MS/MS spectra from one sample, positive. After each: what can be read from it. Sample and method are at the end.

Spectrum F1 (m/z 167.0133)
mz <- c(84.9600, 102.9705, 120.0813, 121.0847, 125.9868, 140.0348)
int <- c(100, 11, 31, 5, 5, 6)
Reads as calcium adduct ion (CaC5H7N2O2+). It comes off at 98 s.

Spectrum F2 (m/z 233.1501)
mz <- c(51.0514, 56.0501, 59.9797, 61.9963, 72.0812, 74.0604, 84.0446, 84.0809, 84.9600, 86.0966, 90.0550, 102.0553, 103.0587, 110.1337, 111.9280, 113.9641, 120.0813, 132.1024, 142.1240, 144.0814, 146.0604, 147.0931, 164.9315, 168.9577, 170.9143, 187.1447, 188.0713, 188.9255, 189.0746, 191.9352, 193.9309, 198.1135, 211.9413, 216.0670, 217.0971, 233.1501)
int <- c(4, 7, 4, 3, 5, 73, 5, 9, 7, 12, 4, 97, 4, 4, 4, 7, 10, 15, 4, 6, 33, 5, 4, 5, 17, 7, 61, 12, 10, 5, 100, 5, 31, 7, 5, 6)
Likely formula C10H20N2O4 ([M+H]+, ion C10H21N2O4+). Much of the strong signal is not assigned to this ion. It comes off at 86 s.

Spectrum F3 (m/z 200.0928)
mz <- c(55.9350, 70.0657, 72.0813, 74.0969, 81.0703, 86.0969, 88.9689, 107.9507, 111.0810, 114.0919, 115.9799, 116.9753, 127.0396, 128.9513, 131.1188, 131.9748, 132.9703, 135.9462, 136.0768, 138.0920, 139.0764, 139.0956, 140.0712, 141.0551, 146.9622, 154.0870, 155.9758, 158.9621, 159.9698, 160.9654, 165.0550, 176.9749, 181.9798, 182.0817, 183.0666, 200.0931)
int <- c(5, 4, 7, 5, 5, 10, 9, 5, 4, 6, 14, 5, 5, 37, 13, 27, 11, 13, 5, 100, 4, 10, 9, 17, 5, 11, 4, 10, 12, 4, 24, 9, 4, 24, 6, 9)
annotation <- c(NA, "C4H8N+", "C4H10N+", NA, "C6H9+", "C5H12N+", NA, NA, "C7H11O+ loss of C2H3NO3", "C6H12NO+ loss of C3H2O3", NA, NA, "C6H7O3+ loss of C3H7NO", NA, NA, NA, NA, NA, "C8H10NO+ loss of CH2O2 + H2O", "C8H12NO+ loss of CH2O3", "C8H11O2+ loss of CH3NO2", NA, "C7H10NO2+ loss of C2H4O2", "C7H9O3+ loss of C2H5NO", NA, "C8H12NO2+ loss of CH2O2", NA, NA, NA, NA, "C9H9O3+ loss of H2O + NH3", NA, NA, "C9H12NO3+ loss of H2O", "C9H11O4+ loss of NH3", "precursor")
Ion formula probably C9H14NO4+. It comes off at 87 s.

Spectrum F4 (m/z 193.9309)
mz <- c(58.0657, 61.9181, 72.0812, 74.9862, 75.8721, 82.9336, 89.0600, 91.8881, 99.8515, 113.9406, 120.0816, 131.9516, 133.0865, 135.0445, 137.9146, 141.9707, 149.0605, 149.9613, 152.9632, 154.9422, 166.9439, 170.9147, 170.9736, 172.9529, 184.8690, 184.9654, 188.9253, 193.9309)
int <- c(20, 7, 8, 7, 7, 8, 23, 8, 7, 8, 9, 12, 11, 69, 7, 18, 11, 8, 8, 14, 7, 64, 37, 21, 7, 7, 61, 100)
Likely inorganic or metal-containing ion. It comes off at 93 s.

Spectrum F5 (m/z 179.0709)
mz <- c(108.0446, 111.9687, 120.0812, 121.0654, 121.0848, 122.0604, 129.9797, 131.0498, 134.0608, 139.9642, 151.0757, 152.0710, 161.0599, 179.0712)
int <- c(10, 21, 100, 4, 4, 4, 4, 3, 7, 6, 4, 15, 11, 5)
Mass differences fit H2O to 161.0599. By mass alone: 108.0446 C6H6NO+. It comes off at 98 s.

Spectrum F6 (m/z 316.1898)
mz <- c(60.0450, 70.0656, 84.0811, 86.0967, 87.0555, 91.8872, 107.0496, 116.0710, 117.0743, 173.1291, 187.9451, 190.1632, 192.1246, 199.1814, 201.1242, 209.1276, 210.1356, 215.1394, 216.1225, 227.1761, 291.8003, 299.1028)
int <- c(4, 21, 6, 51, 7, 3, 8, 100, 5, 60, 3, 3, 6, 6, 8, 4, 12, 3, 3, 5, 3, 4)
By mass alone: 116.0710 C5H10NO2+, 107.0496 C7H7O+, 87.0555 C3H7N2O+, 86.0967 C5H12N+, 84.0811 C5H10N+, 70.0656 C4H8N+. Commonly read as 86.0967 (leucine or isoleucine immonium), 70.0656 (proline immonium), though other structures fit. It comes off at 99 s.

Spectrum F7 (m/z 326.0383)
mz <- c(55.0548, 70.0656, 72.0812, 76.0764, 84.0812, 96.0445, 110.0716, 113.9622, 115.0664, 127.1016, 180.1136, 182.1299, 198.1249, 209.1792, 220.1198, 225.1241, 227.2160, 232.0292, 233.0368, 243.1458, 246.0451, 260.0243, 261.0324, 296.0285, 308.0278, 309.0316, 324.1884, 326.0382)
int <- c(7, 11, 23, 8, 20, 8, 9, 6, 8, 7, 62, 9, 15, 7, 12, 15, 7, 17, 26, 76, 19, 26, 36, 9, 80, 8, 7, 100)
annotation <- c("C4H7+", "C4H8N+", NA, NA, NA, "C5H6NO+", "C5H8N3+", NA, NA, NA, NA, NA, NA, NA, NA, NA, NA, "C9H6N5OS+ loss of C2H6O2S", "C9H7N5OS+•", NA, "C10H8N5OS+ loss of CH4O2S", "C10H6N5O2S+ loss of CH6OS", "C10H7N5O2S+•", "C10H10N5O2S2+ loss of CH2O", "C11H10N5O2S2+ loss of H2O", NA, NA, "precursor")
Ion formula probably C11H12N5O3S2+. It comes off at 91 s.
Possible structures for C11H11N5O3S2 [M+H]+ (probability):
Urothion, CSc1c(C(O)CO)sc2nc3nc(N)[nH]c(=O)c3nc12, p=0.40
other, p=0.60

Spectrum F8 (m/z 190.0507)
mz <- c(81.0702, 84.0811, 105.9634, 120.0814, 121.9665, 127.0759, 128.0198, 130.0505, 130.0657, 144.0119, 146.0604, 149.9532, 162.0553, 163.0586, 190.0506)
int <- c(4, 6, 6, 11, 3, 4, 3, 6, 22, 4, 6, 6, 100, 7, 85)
annotation <- c(NA, NA, NA, NA, NA, NA, NA, NA, NA, NA, "C9H8NO+ loss of CO2", NA, "C9H8NO2+ loss of CO", NA, "precursor")
[M+H]+ of C10H7NO3; best candidate, uncertain: Kynurenic acid, O=C(O)c1cc(=O)c2ccccc2[nH]1. Likely class: Quinolines and derivatives. This scan alone may not settle the call. It comes off at 87 s.
Possible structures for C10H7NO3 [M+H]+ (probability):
Kynurenic acid, O=C(O)c1cc(=O)c2ccccc2[nH]1, p=0.51
8-hydroxy-2-quinolinecarboxylic acid, O=C(O)c1ccc2cccc(O)c2n1, p=0.05
other, p=0.44

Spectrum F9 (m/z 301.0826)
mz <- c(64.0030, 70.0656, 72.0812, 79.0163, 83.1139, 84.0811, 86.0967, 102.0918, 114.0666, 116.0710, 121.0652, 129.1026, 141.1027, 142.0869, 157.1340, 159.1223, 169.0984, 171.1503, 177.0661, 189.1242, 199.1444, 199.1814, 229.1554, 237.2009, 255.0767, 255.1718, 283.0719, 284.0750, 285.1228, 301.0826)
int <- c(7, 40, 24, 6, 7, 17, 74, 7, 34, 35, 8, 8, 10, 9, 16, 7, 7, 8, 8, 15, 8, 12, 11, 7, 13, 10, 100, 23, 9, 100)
[M+H]+ of C15H12N2O5; best candidate, uncertain: CN(C)c1ccc2nc3c(C(=O)O)cc(=O)c(O)c-3oc2c1. It comes off at 86 s.

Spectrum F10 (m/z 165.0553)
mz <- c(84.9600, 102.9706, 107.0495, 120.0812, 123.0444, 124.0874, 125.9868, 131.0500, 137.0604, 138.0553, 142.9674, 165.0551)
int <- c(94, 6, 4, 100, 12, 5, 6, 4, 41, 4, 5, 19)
Mass differences fit CO to 137.0604, C2H2O to 123.0444. By mass alone: 137.0604 C8H9O2+, 123.0444 C7H7O2+. It comes off at 85 s.

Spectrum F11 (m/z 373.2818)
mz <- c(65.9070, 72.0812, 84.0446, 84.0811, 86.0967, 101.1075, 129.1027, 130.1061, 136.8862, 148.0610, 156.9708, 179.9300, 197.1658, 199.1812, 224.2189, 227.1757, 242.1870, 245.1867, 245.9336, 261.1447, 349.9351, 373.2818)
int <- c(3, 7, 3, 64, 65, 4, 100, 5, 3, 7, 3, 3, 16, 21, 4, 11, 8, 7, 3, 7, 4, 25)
annotation <- c(NA, "C4H10N+", NA, "C5H10N+", "C5H12N+", "C5H13N2+", "C6H13N2O+", NA, NA, "C5H10NO4+", NA, NA, "C11H21N2O+", "C11H23N2O+", NA, "C12H23N2O2+", "C12H24N3O2+", "C12H25N2O3+", NA, NA, NA, "precursor")
Likely formula C18H36N4O4 ([M+H]+, ion C18H37N4O4+). It comes off at 92 s.
Possible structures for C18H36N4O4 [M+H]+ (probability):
Lys-Leu-Leu, CC(C)CC(NC(=O)C(CC(C)C)NC(=O)C(N)CCCCN)C(=O)O, p=0.08
Lys-Leu-Ile, CCC(C)C(NC(=O)C(CC(C)C)NC(=O)C(N)CCCCN)C(=O)O, p=0.04
Lys-Ile-Leu, CCC(C)C(NC(=O)C(N)CCCCN)C(=O)NC(CC(C)C)C(=O)O, p=0.04
Lys-Ile-Ile, CCC(C)C(NC(=O)C(NC(=O)C(N)CCCCN)C(C)CC)C(=O)O, p=0.04
other, p=0.80

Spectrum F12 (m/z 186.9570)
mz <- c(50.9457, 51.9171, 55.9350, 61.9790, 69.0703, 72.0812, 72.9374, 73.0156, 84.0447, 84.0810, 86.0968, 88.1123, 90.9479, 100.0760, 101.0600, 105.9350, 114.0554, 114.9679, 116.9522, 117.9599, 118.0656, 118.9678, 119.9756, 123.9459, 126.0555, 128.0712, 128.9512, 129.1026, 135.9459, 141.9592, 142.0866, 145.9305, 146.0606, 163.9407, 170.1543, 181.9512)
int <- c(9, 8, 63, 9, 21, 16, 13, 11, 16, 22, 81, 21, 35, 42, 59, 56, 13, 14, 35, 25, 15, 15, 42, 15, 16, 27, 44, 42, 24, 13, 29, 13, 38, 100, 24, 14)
Likely inorganic or metal-containing ion. This scan alone may not settle the call. It comes off at 93 s.

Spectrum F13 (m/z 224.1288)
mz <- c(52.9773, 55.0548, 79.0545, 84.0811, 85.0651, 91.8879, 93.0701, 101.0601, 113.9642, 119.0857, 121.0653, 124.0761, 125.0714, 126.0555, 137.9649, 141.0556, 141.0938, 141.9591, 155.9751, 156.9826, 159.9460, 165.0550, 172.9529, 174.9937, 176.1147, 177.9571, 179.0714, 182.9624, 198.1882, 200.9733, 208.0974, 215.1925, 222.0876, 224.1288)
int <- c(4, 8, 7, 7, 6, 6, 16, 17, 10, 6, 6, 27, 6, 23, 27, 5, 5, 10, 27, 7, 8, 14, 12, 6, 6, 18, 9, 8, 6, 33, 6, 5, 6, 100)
Composition C12H18NO3+; not identified further. This scan alone may not settle the call. It comes off at 93 s.

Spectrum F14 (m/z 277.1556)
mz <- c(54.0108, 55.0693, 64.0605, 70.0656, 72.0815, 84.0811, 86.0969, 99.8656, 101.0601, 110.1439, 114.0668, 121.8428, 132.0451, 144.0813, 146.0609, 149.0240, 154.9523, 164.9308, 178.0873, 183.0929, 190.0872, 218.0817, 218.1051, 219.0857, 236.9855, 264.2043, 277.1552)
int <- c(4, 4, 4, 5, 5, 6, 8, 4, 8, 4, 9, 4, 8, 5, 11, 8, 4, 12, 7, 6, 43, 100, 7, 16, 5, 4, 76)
annotation <- c(NA, NA, NA, "C4H8N+", "C4H10N+", "C5H10N+", "C5H12N+", NA, "C5H9O2+", NA, NA, NA, "C8H6NO+", "C10H10N+", "C9H8NO+", "C8H5O3+", NA, NA, "C10H12NO2+ loss of C5H9NO", "C12H11N2+ loss of C3H10O3", "C11H12NO2+ loss of C4H9NO", "C12H12NO3+ loss of C3H9N", NA, NA, NA, NA, "precursor")
Ion formula probably C15H21N2O3+. It comes off at 85 s.
Possible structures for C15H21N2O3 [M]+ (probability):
C[N+](C)(C)CCOC(=O)CC1C(=O)Nc2ccccc21 (in silico), p=0.13
other, p=0.87

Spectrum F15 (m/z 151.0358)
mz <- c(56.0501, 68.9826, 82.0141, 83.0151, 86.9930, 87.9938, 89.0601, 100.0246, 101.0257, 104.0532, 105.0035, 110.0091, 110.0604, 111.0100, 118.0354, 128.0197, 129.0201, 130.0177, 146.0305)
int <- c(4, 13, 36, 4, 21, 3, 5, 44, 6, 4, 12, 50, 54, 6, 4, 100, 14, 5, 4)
Reads as magnesium adduct ion (MgC5H7N2O2+). This scan alone may not settle the call. It comes off at 98 s.

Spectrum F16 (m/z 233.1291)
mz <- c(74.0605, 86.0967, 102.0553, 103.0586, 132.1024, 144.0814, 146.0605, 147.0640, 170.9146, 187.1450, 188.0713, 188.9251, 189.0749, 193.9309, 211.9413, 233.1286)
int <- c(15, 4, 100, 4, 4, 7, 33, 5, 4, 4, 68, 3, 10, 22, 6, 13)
annotation <- c("C3H8NO+", "C5H12N+", "C4H8NO2+ from *C(C(=O)O)N(C)C", NA, NA, "C10H10N+ loss of C3H7NO2", "C9H8NO+ loss of C4H9NO", NA, NA, NA, "C11H10NO2+ loss of C2H7N", NA, NA, NA, NA, "precursor")
Likely 2-(dimethylamino)-3-(1H-indol-3-yl)propanoic acid, CN(C)C(Cc1c[nH]c2ccccc12)C(=O)O (C13H16N2O2, [M+H]+). It comes off at 87 s.
Possible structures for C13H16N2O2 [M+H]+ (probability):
2-(dimethylamino)-3-(1H-indol-3-yl)propanoic acid, CN(C)C(Cc1c[nH]c2ccccc12)C(=O)O, p=0.71
other, p=0.29

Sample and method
Species: Homo sapiens
Acquired on: Q Exactive
This injection: method: Q Exactive, C18 reverse phase, positive mode; material: feces; extract: methanol-water (1:1); treatment: omnivore diet; material form: aqueous
Project: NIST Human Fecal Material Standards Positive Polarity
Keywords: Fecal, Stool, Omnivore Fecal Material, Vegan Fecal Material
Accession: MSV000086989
